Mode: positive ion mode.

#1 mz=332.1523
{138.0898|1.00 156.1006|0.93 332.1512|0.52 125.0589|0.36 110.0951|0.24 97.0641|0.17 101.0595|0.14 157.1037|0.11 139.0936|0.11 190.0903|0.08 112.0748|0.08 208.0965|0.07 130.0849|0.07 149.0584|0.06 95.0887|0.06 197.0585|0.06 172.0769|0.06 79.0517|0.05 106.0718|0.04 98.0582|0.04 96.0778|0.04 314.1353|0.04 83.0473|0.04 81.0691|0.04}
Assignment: Ion formula probably C15H26NO5S+. (p = 0.71). tR 2.3 min.
Peak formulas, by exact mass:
  m/z 332.1512 precursor
  m/z 208.0965 C11H14NO3+
  m/z 190.0903 C8H16NO2S+
  m/z 172.0769 C8H14NOS+
  m/z 156.1006 C8H14NO2+
  m/z 149.0584 C9H9O2+
  m/z 138.0898 C8H12NO+
  m/z 130.0849 C6H12NO2+
  m/z 125.0589 C7H9O2+
  m/z 112.0748 C6H10NO+
  m/z 110.0951 C7H12N+
  m/z 101.0595 C5H9O2+
  m/z 98.0582 C5H8NO+
  m/z 97.0641 C6H9O+

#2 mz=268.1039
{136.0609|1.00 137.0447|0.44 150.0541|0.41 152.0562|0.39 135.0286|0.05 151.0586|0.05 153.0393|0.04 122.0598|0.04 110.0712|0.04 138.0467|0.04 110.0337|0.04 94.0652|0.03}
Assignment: [M+H]+ of C10H13N5O4; best candidate, uncertain: Adenosine, Nc1ncnc2c1ncn2C1OC(CO)C(O)C1O. Class: Purine nucleosides. (p = 0.65). tR 0.4 min.
Peak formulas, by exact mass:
  m/z 153.0393 C5H5N4O2+
  m/z 152.0562 C5H6N5O+
  m/z 150.0541 C8H8NO2+
  m/z 137.0447 C5H5N4O+
  m/z 136.0609 C5H6N5+
  m/z 135.0286 C5H3N4O+
  m/z 122.0598 C7H8NO+
Possible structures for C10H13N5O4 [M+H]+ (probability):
  Adenosine, Nc1ncnc2c1ncn2C1OC(CO)C(O)C1O 65%
  2'-Deoxyguanosine, N=c1nc(O)c2ncn(C3CC(O)C(CO)O3)c2[nH]1 3%
  not listed 32%

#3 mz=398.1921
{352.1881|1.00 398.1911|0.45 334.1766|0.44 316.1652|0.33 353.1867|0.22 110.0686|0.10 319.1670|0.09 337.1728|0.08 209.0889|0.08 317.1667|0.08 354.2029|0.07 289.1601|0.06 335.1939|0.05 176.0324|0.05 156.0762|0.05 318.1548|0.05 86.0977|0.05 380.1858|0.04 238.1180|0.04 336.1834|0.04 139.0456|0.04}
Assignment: Ion formula probably C18H28N3O7+. (p = 0.64). tR 2.6 min.
Peak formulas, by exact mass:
  m/z 398.1911 precursor
  m/z 354.2029 C17H28N3O5+ loss of CO2
  m/z 352.1881 C17H26N3O5+ loss of CH2O2
  m/z 337.1728 C17H25N2O5+ loss of CH3NO2
  m/z 334.1766 C17H24N3O4+ loss of CH2O2 + H2O
  m/z 318.1548 C14H24NO7+ loss of C4H4N2
  m/z 316.1652 C17H22N3O3+ loss of CH6O4
  m/z 176.0324 C9H6NO3+
  m/z 156.0762 C6H10N3O2+

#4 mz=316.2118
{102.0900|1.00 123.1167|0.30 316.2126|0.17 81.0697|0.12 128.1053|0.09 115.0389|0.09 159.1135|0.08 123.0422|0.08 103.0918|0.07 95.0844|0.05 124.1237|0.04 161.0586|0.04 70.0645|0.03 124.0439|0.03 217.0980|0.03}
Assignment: Ion C16H30NO5+, likely [M+H]+ of C16H29NO5; structure open. Class: Fatty Acyls. (p = 0.89). tR 2.5 min.
Peak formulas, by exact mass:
  m/z 316.2126 precursor
  m/z 128.1053 C7H14NO+
  m/z 123.1167 C9H15+
  m/z 123.0422 C7H7O2+
  m/z 115.0389 C5H7O3+
  m/z 102.0900 C5H12NO+
  m/z 95.0844 C7H11+
  m/z 81.0697 C6H9+
Possible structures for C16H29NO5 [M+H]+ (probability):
  COC(=O)CCC(=O)OCCN1C(C)(C)CC(O)CC1(C)C 11%
  CC1(C)CC(OC(=O)CCCC(=O)O)CC(C)(C)N1CCO (in silico) 3%
  COC(=O)CCC(=O)OC1CC(C)(C)N(CCO)C(C)(C)C1 (in silico) 3%
  not listed 83%

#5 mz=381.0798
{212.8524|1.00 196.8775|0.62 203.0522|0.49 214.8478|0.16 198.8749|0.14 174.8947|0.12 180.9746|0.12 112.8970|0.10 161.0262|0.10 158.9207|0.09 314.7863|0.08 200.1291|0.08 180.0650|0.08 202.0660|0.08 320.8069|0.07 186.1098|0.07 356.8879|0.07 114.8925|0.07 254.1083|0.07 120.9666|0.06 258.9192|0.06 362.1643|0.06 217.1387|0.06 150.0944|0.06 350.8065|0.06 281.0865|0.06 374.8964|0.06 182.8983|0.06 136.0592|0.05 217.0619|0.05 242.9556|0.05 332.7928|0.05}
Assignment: Likely inorganic or metal-containing ion. This scan alone may not settle the call. (p = 0.77). tR 0.2 min.

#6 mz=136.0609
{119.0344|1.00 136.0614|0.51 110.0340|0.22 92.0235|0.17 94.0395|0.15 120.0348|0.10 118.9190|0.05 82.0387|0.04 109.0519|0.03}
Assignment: Precursor loses NH3 to 119.0344. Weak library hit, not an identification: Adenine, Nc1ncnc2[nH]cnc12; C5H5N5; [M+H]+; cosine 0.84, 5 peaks. tR 0.3 min.

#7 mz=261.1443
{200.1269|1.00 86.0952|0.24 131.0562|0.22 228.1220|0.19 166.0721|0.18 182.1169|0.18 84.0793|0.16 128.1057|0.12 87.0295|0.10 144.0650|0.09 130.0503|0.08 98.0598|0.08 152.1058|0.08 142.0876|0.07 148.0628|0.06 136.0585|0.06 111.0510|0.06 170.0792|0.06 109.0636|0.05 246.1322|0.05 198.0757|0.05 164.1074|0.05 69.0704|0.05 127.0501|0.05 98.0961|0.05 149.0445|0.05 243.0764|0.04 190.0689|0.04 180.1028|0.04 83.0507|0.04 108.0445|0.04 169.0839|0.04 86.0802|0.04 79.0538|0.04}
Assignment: Ion formula probably C11H21N2O5+. (p = 0.86). tR 0.4 min.
Peak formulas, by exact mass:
  m/z 200.1269 C10H18NO3+ loss of CH3NO2
  m/z 198.0757 C9H12NO4+ loss of C2H9NO
  m/z 190.0689 C7H12NO5+ loss of C4H9N
  m/z 182.1169 C10H16NO2+ loss of CH5NO3
  m/z 170.0792 C8H12NO3+ loss of C3H9NO2
  m/z 169.0839 C9H13O3+ loss of C2H8N2O2
  m/z 164.1074 C10H14NO+ loss of CH7NO4
  m/z 152.1058 C9H14NO+
  m/z 149.0445 C5H9O5+
  m/z 144.0650 C6H10NO3+
  m/z 136.0585 C4H10NO4+
  m/z 130.0503 C5H8NO3+
  m/z 128.1057 C7H14NO+
  m/z 127.0501 C5H7N2O2+
  m/z 109.0636 C7H9O+
  m/z 108.0445 C6H6NO+
  m/z 98.0961 C6H12N+
  m/z 98.0598 C5H8NO+
  m/z 86.0952 C5H12N+
  m/z 84.0793 C5H10N+
  m/z 79.0538 C6H7+
  m/z 69.0704 C5H9+

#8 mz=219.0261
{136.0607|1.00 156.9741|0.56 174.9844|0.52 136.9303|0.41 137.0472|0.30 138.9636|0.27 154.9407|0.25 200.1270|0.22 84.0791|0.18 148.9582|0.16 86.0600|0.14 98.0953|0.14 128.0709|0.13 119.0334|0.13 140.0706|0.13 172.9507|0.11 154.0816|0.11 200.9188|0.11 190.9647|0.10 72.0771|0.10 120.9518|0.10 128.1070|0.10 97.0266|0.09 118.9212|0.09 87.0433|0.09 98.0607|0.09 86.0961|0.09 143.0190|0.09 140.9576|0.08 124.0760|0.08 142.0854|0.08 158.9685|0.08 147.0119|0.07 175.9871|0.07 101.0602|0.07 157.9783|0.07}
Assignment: Likely inorganic or metal-containing ion. This scan alone may not settle the call. (p = 0.78). tR 0.3 min.

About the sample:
Species: Ceratotherium simum simum
MS platform: maXis
Study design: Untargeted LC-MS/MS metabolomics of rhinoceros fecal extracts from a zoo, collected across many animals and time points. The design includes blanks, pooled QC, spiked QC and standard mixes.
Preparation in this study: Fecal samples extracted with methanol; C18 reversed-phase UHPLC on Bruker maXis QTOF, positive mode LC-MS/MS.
Extract: methanol
Method: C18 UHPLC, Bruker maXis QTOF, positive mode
Material: feces
Dataset: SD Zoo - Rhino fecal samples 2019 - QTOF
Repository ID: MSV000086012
